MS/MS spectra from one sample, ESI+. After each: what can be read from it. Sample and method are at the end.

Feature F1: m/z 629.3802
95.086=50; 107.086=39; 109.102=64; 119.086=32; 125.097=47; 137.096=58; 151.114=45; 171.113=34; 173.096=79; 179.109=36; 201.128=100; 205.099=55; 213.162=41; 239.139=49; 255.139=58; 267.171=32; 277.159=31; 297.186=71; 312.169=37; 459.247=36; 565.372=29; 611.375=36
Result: Best ion formula, uncertain: C40H53O6+. Retention time: 705 s.

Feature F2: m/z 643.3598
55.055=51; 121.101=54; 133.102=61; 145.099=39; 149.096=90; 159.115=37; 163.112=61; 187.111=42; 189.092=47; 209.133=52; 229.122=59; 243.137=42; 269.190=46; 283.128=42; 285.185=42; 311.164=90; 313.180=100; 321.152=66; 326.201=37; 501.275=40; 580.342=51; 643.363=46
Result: Best ion formula, uncertain: C40H51O7+. This ion alone may not settle the call. Retention time: 706 s.
Assigned peaks: 643.363 precursor; 580.342 C35H48O7+•; 313.180 C20H25O3+; 311.164 C20H23O3+; 285.185 C19H25O2+; 269.190 C19H25O+; 243.137 C16H19O2+; 229.122 C15H17O2+; 209.133 C16H17+; 189.092 C12H13O2+; 187.111 C13H15O+; 163.112 C11H15O+; 149.096 C10H13O+; 133.102 C10H13+; 121.101 C9H13+; 55.055 C4H7+

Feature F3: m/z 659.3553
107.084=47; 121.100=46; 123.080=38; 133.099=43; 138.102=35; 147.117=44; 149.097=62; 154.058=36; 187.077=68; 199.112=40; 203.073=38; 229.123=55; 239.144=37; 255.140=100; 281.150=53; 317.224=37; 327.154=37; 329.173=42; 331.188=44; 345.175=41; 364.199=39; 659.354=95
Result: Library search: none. No confident formula. Low-mass fragments fit 149.097 C10H13O+, 147.117 C11H15+. Retention time: 706 s.

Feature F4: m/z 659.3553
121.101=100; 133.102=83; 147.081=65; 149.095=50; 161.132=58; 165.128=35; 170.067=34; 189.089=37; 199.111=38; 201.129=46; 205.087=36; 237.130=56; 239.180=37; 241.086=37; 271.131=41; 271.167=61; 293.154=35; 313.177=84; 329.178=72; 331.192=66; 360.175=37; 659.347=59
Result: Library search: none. No confident formula. Low-mass fragments fit 165.128 C11H17O+, 161.132 C12H17+, 133.102 C10H13+, 121.101 C9H13+. Retention time: 707 s.

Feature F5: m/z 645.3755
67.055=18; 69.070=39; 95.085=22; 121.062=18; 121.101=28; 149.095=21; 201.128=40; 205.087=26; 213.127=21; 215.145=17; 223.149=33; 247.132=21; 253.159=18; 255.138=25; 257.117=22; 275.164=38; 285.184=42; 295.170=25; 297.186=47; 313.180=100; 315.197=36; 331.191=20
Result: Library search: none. Ranked ion formulas (unconfirmed): C40H53O7+ (score 0.66, explains 91%). The first would be C40H52O7 as [M+H]+. Assuming C40H53O7+: assigned ions: 331.191 C20H27O4+, 315.197 C20H27O3+, 313.180 C20H25O3+, 297.186 C20H25O2+, 295.170 C20H23O2+, 285.184 C19H25O2+, 275.164 C17H23O3+, 257.117 C16H17O3+, 255.138 C17H19O2+, 253.159 C18H21O+, 247.132 C15H19O3+, 213.127 C15H17O+, 205.087 C12H13O3+, 201.128 C14H17O+, 149.095 C10H13O+, 121.101 C9H13+, 95.085 C7H11+, 69.070 C5H9+, 67.055 C5H7+. Retention time: 708 s.

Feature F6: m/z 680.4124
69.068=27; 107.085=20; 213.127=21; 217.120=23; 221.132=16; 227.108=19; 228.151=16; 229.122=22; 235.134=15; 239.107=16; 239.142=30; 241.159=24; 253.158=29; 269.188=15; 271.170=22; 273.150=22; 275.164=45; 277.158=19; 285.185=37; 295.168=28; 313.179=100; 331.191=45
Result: Best ion formula, uncertain: C40H58NO8+. Retention time: 709 s.
Assigned peaks: 331.191 C20H27O4+; 313.179 C20H25O3+; 295.168 C20H23O2+; 285.185 C19H25O2+; 275.164 C17H23O3+; 273.150 C17H21O3+; 271.170 C18H23O2+; 253.158 C18H21O+; 241.159 C17H21O+; 239.107 C16H15O2+; 229.122 C15H17O2+; 228.151 C16H20O+•; 221.132 C17H17+; 213.127 C15H17O+; 107.085 C8H11+

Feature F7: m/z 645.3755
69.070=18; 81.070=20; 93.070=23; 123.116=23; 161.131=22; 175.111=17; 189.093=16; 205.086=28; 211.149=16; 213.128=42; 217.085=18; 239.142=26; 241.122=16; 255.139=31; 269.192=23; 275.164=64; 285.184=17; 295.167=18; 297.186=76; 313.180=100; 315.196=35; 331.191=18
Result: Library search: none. No confident formula. Low-mass fragments fit 123.116 C9H15+, 93.070 C7H9+, 81.070 C6H9+, 69.070 C5H9+. Retention time: 710 s.

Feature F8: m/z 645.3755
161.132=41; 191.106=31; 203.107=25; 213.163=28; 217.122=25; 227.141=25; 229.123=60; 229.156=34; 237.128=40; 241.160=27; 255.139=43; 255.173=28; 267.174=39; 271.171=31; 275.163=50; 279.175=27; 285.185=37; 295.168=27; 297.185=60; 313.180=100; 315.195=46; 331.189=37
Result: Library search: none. No confident formula. Low-mass fragments fit 161.132 C12H17+. Retention time: 711 s.

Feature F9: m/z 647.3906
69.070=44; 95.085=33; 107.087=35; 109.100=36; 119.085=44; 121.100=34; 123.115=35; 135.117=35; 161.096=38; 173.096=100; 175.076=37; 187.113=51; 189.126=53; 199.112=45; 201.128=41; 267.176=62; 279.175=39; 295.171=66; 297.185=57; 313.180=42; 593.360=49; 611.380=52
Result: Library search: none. No confident formula. Low-mass fragments fit 135.117 C10H15+, 119.085 C9H11+, 95.085 C7H11+, 69.070 C5H9+. Retention time: 711 s.

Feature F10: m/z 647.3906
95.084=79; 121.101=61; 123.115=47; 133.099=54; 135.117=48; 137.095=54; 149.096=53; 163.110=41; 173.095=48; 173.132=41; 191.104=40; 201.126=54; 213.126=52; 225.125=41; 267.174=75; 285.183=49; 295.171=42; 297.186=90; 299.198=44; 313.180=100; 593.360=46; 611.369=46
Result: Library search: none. No confident formula. Precursor loses 3 H2O to 593.360. Low-mass fragments fit 173.132 C13H17+, 149.096 C10H13O+, 135.117 C10H15+, 121.101 C9H13+. Retention time: 712 s.

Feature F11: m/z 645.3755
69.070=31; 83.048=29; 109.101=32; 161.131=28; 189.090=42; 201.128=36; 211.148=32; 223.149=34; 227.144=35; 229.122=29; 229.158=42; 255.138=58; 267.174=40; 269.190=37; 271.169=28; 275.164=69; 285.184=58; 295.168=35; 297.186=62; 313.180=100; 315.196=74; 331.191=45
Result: Best ion formula, uncertain: C40H53O7+. Retention time: 712 s.
Assigned peaks: 331.191 C20H27O4+; 315.196 C20H27O3+; 313.180 C20H25O3+; 297.186 C20H25O2+; 295.168 C20H23O2+; 285.184 C19H25O2+; 275.164 C17H23O3+; 271.169 C18H23O2+; 269.190 C19H25O+; 267.174 C19H23O+; 255.138 C17H19O2+; 229.158 C16H21O+; 229.122 C15H17O2+; 227.144 C16H19O+; 223.149 C17H19+; 211.148 C16H19+; 201.128 C14H17O+; 189.090 C12H13O2+; 109.101 C8H13+; 69.070 C5H9+

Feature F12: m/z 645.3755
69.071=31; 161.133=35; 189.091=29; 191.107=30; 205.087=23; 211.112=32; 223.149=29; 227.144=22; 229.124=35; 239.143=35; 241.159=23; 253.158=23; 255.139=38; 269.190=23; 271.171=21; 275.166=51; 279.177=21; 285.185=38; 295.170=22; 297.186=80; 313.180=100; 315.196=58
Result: Best ion formula, uncertain: C40H53O7+. Retention time: 713 s.
Assigned peaks: 315.196 C20H27O3+; 313.180 C20H25O3+; 297.186 C20H25O2+; 295.170 C20H23O2+; 285.185 C19H25O2+; 269.190 C19H25O+; 255.139 C17H19O2+; 253.158 C18H21O+; 241.159 C17H21O+; 239.143 C17H19O+; 227.144 C16H19O+; 223.149 C17H19+; 211.112 C15H15O+; 205.087 C12H13O3+; 191.107 C12H15O2+; 189.091 C12H13O2+; 161.133 C12H17+; 69.071 C5H9+

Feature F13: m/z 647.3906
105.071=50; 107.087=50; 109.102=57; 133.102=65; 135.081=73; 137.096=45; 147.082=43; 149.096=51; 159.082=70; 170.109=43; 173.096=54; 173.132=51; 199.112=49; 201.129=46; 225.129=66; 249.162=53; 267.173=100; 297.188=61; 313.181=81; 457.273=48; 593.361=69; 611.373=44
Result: Best ion formula, uncertain: C40H55O7+. Retention time: 713 s.
Assigned peaks: 611.373 C40H51O5+; 593.361 C40H49O4+; 457.273 C31H37O3+; 313.181 C20H25O3+; 199.112 C14H15O+; 173.132 C13H17+; 173.096 C12H13O+; 170.109 C13H14+•; 149.096 C10H13O+; 137.096 C9H13O+; 135.081 C9H11O+; 133.102 C10H13+; 109.102 C8H13+

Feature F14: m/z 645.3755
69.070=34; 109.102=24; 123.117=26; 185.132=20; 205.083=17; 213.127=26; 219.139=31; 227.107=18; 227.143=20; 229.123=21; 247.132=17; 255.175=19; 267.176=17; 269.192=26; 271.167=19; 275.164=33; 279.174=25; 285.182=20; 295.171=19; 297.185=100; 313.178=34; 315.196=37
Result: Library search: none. No confident formula. Low-mass fragments fit 123.117 C9H15+, 109.102 C8H13+, 69.070 C5H9+. Retention time: 715 s.

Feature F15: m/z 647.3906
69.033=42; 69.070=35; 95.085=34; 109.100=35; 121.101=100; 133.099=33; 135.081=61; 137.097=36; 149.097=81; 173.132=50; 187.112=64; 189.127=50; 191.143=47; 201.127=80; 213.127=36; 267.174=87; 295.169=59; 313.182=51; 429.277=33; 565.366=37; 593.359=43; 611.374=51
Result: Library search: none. No confident formula. Precursor loses 2 H2O to 611.374. Low-mass fragments fit 173.132 C13H17+, 149.097 C10H13O+, 137.097 C9H13O+, 135.081 C9H11O+, 121.101 C9H13+, 95.085 C7H11+, 69.070 C5H9+, 69.033 C4H5O+. Retention time: 716 s.

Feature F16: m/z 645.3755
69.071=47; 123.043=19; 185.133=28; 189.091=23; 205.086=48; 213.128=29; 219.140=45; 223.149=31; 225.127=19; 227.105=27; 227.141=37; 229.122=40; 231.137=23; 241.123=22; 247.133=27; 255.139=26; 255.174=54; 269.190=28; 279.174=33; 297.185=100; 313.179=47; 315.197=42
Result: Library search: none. No confident formula. Retention time: 716 s.

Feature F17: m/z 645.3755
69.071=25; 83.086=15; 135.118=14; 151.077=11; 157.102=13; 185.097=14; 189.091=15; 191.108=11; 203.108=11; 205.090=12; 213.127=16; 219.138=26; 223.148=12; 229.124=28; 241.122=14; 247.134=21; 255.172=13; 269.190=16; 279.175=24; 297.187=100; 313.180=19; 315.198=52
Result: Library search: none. No confident formula. Low-mass fragments fit 135.118 C10H15+, 83.086 C6H11+, 69.071 C5H9+. Retention time: 718 s.

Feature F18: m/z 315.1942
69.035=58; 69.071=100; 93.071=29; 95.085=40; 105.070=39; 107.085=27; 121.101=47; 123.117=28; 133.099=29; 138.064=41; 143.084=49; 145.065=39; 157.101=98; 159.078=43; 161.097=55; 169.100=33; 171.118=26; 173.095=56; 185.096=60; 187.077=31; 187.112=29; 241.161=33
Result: The ion is C20H27O3+. Retention time: 718 s.

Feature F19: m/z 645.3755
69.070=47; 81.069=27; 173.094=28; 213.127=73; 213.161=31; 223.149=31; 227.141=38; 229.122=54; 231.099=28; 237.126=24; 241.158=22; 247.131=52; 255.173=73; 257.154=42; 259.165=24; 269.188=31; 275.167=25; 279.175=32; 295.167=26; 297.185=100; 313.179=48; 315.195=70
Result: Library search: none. No confident formula. Low-mass fragments fit 69.070 C5H9+. Retention time: 718 s.

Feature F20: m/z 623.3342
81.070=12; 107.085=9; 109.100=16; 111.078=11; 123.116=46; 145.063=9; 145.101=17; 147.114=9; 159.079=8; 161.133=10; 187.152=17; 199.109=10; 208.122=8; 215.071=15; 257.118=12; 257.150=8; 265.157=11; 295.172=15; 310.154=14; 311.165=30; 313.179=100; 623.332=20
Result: Best ion formula, uncertain: C40H47O6+. This ion alone may not settle the call. Retention time: 719 s.
Assigned peaks: 623.332 precursor; 313.179 C20H25O3+; 311.165 C20H23O3+; 257.118 C16H17O3+; 215.071 C13H11O3+; 161.133 C12H17+; 145.101 C11H13+; 123.116 C9H15+; 107.085 C8H11+; 81.070 C6H9+

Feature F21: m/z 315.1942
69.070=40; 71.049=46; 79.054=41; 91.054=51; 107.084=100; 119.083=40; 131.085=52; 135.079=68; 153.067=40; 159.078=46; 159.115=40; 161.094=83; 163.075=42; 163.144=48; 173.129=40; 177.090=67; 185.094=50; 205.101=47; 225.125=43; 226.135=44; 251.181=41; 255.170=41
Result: C20H27O3+; most likely C20H26O3 as [M+H]+. No structure assigned. Retention time: 719 s.

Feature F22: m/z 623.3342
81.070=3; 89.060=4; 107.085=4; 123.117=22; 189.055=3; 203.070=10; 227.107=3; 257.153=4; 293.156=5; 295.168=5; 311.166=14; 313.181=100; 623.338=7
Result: Best ion formula, uncertain: C40H47O6+. This ion alone may not settle the call. Retention time: 720 s.
Assigned peaks: 623.338 precursor; 313.181 C20H25O3+; 311.166 C20H23O3+; 203.070 C12H11O3+; 123.117 C9H15+

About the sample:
Sample origin: Sandwithia guyanensis
MS platform: 6520 Quadrupole Time-of-Flight LC/MS
Preparation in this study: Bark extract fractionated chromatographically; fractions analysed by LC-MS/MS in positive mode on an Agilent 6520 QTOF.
Material: bark
Fraction: F9
Data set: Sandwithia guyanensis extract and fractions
